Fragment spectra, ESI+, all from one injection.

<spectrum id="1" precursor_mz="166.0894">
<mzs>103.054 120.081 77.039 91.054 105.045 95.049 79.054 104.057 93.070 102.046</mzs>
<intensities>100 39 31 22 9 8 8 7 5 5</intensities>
<ann>"C8H7+" "C8H10N+" "C6H5+" "C7H7+" "" "C6H7O+" "C6H7+" "" "C7H9+" ""</ann>
</spectrum>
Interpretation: [M+H]+ of C9H11NO2; a weak lead is Phenylalanine, NC(Cc1ccccc1)C(=O)O or something close to it. RT = 30 s.
Structure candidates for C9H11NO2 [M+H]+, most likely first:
36% Phenylalanine, NC(Cc1ccccc1)C(=O)O
64% something else

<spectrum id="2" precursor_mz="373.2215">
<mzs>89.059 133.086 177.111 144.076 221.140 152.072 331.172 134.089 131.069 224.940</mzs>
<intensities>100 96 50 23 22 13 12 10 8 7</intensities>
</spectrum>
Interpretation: Reads as magnesium adduct ion (MgC17H35NO4S+). RT = 217 s

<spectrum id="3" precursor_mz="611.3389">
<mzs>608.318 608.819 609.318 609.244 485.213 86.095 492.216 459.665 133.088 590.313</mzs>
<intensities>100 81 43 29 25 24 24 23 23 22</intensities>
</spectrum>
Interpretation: Ion formula probably C33H45N4O7+. What was isolated is the M+2 isotope of that ion. RT = 230 s

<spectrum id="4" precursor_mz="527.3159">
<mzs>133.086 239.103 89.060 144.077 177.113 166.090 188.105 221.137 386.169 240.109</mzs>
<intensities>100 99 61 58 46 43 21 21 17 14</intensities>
<ann>"" "" "" "" "" "" "C12H14NO+" "" "" ""</ann>
</spectrum>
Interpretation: Ion formula probably C30H43N2O6+. This ion alone may not settle the call. RT = 240 s

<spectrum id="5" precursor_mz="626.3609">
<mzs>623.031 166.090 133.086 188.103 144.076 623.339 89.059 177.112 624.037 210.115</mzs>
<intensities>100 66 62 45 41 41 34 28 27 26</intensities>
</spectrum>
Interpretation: Ion formula probably C34H49N4O7+. What was isolated is the M+1 isotope of that ion. RT = 247 s

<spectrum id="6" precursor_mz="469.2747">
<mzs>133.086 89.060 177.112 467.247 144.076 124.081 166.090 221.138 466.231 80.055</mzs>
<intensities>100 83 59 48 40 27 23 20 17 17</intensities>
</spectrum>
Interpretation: Ion formula probably C27H42KO4+. This ion alone may not settle the call. RT = 254 s

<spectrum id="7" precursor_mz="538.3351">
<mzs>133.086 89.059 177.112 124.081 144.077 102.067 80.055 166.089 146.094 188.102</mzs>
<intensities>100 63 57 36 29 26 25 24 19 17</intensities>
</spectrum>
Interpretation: Ion formula probably C29H48NO8+. This scan alone may not settle the call. RT = 277 s

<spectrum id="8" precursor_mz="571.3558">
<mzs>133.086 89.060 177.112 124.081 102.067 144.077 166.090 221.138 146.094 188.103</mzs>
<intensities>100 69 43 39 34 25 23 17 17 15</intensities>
<ann>"" "C4H9O2+" "" "" "" "" "" "" "" ""</ann>
</spectrum>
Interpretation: Ion formula probably C30H51O10+. This scan alone may not settle the call. RT = 280 s.
Structure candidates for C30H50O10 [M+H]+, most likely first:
19% CC(CCC(=O)O)C1CCC2C3C(O)CC4CC(OC5OC(CO)C(O)C(O)C5O)CCC4(C)C3CC(O)C12C
81% something else

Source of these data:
Species: Homo sapiens
Instrument: maXis
Preparation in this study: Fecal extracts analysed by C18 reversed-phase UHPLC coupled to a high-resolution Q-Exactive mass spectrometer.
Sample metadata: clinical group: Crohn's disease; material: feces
Dataset: IBD Severity Part 2 Human Samples
Tags: Human, IBD, Fecal, Serum
Accession: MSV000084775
